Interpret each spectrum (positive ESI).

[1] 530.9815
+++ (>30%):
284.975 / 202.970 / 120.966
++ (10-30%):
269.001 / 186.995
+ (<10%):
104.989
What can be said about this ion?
Likely inorganic or metal-containing ion. Estimated probability 0.80. Elutes at 295 s.

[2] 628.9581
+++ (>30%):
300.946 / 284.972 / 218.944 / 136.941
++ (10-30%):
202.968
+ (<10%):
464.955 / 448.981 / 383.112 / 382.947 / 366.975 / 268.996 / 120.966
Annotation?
Likely inorganic or metal-containing ion. Estimated probability 0.80. Elutes at 295 s.

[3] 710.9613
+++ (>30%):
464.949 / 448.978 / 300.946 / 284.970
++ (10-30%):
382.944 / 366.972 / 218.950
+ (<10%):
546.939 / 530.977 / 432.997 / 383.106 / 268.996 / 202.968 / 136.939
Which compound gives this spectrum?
Reads as salt cluster ion (C14H24O18PNa7K+). This scan alone may not settle the call. Estimated probability 0.90. Elutes at 295 s.

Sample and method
Species: Homo sapiens
MS platform: ABI Sciex 6600 TripleTOF
Genotype: circLARP2 knockout
Strain: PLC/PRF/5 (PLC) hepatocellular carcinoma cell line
Material: Cultured cells
Sample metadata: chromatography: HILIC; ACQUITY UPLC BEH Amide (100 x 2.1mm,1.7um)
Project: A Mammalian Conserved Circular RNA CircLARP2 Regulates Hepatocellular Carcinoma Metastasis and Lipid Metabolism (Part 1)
